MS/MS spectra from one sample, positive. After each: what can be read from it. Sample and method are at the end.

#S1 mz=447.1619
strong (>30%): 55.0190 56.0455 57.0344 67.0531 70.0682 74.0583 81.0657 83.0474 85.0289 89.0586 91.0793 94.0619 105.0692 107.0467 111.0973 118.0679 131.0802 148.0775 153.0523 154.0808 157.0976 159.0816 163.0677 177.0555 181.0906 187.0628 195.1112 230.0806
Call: Composition C21H28NaO9+; not identified further. This scan alone may not settle the call. Eluted at 3.7 min.

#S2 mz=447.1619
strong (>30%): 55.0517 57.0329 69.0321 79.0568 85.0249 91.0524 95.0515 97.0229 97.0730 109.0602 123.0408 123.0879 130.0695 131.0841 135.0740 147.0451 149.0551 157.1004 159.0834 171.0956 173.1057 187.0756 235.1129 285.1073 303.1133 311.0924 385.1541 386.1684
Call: Composition C21H28NaO9+; not identified further. This scan alone may not settle the call. Much of the strong signal is not assigned to this ion. Eluted at 3.6 min.

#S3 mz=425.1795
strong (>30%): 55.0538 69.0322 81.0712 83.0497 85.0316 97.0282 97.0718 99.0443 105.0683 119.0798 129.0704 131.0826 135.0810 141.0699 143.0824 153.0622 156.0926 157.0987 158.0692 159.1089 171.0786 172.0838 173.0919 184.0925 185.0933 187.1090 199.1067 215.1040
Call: Tentative composition C21H29O9+. Eluted at 3.7 min.

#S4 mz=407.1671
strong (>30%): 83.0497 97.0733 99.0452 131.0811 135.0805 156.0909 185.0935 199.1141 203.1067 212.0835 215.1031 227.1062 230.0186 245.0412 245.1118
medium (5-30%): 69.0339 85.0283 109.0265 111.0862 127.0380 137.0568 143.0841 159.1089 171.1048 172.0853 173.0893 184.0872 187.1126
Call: Tentative composition C21H27O8+. Another ion of the same compound would help confirm this. Much of the strong signal is not assigned to this ion. Eluted at 3.6 min.

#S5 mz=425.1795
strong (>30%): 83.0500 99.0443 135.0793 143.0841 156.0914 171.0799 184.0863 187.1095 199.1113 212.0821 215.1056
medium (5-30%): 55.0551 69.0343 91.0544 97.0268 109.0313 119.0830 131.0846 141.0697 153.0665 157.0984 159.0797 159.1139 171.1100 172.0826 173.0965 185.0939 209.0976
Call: [M+H]+ of C21H28O9; a weak lead is CC(C=CC1(O)C(C)=CC(=O)CC1(C)COC(=O)CC(C)(O)CC(=O)O)=CC(=O)O or something close to it. Confidence 0.50. Eluted at 3.6 min.
Structure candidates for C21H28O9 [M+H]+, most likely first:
- CC(C=CC1(O)C(C)=CC(=O)CC1(C)COC(=O)CC(C)(O)CC(=O)O)=CC(=O)O 0.43
- CC(C=CC1(O)C(C)=CC(=O)CC1(C)CO)=CC(=O)OC(C)(CC(=O)O)CC(=O)O 0.10
- none of these 0.47
Assigned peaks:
- 215.1056 = C14H15O2+
- 212.0821 = C14H12O2+•
- 199.1113 = C14H15O+
- 187.1095 = C13H15O+
- 185.0939 = C13H13O+
- 184.0863 = C13H12O+•
- 173.0965 = C12H13O+
- 171.0799 = C12H11O+
- 159.0797 = C11H11O+
- 156.0914 = C12H12+•
- 143.0841 = C11H11+
- 141.0697 = C11H9+
- 135.0793 = C9H11O+
- 131.0846 = C10H11+
- 99.0443 = C5H7O2+
- 97.0268 = C5H5O2+
- 91.0544 = C7H7+
- 69.0343 = C4H5O+
- 55.0551 = C4H7+

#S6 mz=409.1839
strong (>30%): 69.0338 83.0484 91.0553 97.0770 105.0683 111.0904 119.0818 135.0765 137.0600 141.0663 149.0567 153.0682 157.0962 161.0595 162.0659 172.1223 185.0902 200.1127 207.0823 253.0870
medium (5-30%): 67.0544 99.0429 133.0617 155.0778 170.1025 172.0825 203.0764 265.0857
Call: By mass alone: 69.0338 C4H5O+, 67.0544 C5H7+. Formula: undetermined. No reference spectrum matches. Eluted at 3.6 min.

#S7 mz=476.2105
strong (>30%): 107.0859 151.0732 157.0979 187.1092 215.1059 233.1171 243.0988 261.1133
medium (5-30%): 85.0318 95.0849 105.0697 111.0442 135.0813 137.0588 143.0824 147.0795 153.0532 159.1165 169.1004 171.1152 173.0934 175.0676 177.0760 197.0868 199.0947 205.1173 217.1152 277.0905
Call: Tentative composition C21H34NO11+. Confidence 0.86. Eluted at 3.5 min.
Assigned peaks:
- 277.0905 = C11H17O8+
- 261.1133 = C18H15NO+•
- 243.0988 = C15H15O3+
- 233.1171 = C14H17O3+
- 215.1059 = C14H15O2+
- 199.0947 = C10H15O4+
- 177.0760 = C7H13O5+
- 171.1152 = C13H15+
- 169.1004 = C13H13+
- 159.1165 = C12H15+
- 153.0532 = C8H9O3+
- 147.0795 = C10H11O+
- 137.0588 = C8H9O2+
- 111.0442 = C6H7O2+
- 107.0859 = C8H11+
- 105.0697 = C8H9+
- 95.0849 = C7H11+

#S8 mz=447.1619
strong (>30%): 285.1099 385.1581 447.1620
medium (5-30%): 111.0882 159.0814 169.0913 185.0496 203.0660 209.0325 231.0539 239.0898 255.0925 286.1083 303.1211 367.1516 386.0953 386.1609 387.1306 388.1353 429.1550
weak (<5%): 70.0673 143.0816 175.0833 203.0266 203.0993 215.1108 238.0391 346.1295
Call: Ion C21H28NaO9+, likely [M+Na]+ of C21H28O9; structure open. This scan alone may not settle the call. Confidence 0.92. Eluted at 3.6 min.
Structure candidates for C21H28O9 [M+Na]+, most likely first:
- CC(C=CC1(O)C(C)=CC(=O)CC1(C)COC(=O)CC(C)(O)CC(=O)O)=CC(=O)O 0.22
- none of these 0.78
Assigned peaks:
- 447.1620 = precursor
- 385.1581 = C20H26NaO6+ (CH2O3 lost)
- 367.1516 = C20H24NaO5+ (CH4O4 lost)
- 239.0898 = C12H15O5+
- 203.0660 = C10H12NaO3+

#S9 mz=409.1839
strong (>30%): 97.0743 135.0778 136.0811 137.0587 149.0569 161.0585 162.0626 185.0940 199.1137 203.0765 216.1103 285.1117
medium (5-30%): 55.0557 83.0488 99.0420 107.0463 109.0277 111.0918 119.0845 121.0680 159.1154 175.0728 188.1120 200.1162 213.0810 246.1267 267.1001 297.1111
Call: By mass alone: 119.0845 C9H11+, 111.0918 C6H11N2+. Formula: undetermined. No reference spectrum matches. Eluted at 3.6 min.

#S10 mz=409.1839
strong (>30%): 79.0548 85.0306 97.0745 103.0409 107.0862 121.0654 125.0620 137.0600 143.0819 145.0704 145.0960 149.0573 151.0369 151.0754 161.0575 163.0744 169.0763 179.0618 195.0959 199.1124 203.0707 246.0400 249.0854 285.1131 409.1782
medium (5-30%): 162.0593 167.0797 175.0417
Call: By mass alone: 145.0960 C6H13N2O2+, 121.0654 C8H9O+, 107.0862 C8H11+, 79.0548 C6H7+. Formula: undetermined. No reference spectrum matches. Eluted at 3.7 min.

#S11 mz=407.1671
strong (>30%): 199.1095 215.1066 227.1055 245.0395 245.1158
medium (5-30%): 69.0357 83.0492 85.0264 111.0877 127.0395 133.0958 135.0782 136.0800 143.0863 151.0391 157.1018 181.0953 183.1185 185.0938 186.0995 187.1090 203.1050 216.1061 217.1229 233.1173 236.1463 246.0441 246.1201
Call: Tentative composition C21H27O8+. Confidence 0.57. Eluted at 3.6 min.
Assigned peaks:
- 245.1158 = C15H17O3+
- 233.1173 = C14H17O3+
- 227.1055 = C15H15O2+
- 217.1229 = C14H17O2+
- 215.1066 = C14H15O2+
- 203.1050 = C13H15O2+
- 199.1095 = C14H15O+
- 185.0938 = C13H13O+
- 151.0391 = C8H7O3+
- 127.0395 = C6H7O3+
- 83.0492 = C5H7O+

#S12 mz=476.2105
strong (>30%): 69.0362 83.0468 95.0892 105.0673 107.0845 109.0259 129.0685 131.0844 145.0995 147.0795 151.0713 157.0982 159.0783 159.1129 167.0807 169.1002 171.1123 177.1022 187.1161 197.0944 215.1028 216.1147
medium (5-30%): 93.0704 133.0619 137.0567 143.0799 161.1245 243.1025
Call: Composition C21H34NO11+; not identified further. Much of the strong signal is not assigned to this ion. Eluted at 3.5 min.

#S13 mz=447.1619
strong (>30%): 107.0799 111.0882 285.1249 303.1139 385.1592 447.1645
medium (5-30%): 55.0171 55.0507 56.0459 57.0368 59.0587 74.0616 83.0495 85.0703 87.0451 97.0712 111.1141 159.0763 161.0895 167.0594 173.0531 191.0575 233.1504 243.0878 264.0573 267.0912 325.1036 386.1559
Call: By mass alone: 107.0799 C3H11N2O2+, 83.0495 C5H7O+, 55.0171 C3H3O+. Formula: undetermined. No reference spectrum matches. Eluted at 3.7 min.

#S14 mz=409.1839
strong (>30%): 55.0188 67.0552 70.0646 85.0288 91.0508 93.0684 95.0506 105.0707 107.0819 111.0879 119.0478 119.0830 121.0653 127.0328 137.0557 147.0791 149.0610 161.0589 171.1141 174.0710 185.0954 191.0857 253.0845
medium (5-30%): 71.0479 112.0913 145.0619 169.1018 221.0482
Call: By mass alone: 121.0653 C8H9O+, 85.0288 C4H5O2+, 70.0646 C4H8N+, 67.0552 C5H7+, 55.0188 C3H3O+. Formula: undetermined. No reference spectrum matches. Eluted at 3.7 min.

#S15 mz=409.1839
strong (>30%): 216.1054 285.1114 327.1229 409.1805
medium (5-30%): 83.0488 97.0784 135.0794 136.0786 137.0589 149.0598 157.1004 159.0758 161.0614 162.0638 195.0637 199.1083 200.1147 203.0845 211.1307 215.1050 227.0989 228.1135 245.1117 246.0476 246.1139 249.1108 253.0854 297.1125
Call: By mass alone: 157.1004 C12H13+. Formula: undetermined. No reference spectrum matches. Eluted at 3.6 min.

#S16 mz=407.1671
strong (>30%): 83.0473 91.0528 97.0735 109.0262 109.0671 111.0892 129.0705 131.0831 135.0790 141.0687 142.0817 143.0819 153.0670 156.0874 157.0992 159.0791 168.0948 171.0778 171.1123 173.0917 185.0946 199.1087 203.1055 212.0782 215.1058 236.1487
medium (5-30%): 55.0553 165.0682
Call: Tentative composition C21H27O8+. Another ion of the same compound would help confirm this. Much of the strong signal is not assigned to this ion. Eluted at 3.6 min.

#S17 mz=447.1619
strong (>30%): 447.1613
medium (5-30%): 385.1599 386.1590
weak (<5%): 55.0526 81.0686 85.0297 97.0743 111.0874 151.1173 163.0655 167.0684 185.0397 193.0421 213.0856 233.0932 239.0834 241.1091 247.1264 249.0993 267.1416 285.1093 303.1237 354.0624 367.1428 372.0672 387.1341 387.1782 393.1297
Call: Composition C21H28NaO9+; not identified further. This scan alone may not settle the call. Eluted at 3.6 min.

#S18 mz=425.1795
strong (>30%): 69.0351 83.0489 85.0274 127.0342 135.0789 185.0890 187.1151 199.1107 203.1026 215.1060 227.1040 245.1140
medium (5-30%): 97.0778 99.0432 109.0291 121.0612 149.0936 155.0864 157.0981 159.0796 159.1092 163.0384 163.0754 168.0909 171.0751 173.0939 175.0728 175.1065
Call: [M+H]+ of C21H28O9; a weak lead is CC(C=CC1(O)C(C)=CC(=O)CC1(C)COC(=O)CC(C)(O)CC(=O)O)=CC(=O)O or something close to it. Likely class: Prenol lipids. Confidence 0.51. Eluted at 3.7 min.
Structure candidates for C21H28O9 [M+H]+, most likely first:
- CC(C=CC1(O)C(C)=CC(=O)CC1(C)COC(=O)CC(C)(O)CC(=O)O)=CC(=O)O 0.43
- CC(C=CC1(O)C(C)=CC(=O)CC1(C)CO)=CC(=O)OC(C)(CC(=O)O)CC(=O)O 0.10
- none of these 0.47
Assigned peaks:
- 245.1140 = C15H17O3+
- 227.1040 = C15H15O2+
- 215.1060 = C14H15O2+
- 199.1107 = C14H15O+
- 173.0939 = C12H13O+
- 163.0754 = C10H11O2+
- 163.0384 = C9H7O3+
- 159.0796 = C11H11O+
- 135.0789 = C9H11O+
- 109.0291 = C6H5O2+
- 99.0432 = C5H7O2+
- 85.0274 = C4H5O2+
- 83.0489 = C5H7O+

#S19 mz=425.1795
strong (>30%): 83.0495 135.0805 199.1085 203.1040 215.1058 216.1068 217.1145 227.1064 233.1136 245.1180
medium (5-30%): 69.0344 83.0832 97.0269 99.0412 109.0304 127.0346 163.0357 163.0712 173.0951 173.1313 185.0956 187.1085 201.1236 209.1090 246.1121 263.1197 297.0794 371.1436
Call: Tentative composition C21H29O9+. This scan alone may not settle the call. Eluted at 3.7 min.

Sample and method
Organism: Sarcandra hainanensis
MS platform: 6520B Q-TOF LC/MS
Study design: UPLC-MS/MS profiling of a Sarcandra hainanensis plant extract to discover lindenane sesquiterpenoids. Runs differ only by the precursor m/z range acquired; there is no comparison between experimental groups.
Material: plant extract
Study: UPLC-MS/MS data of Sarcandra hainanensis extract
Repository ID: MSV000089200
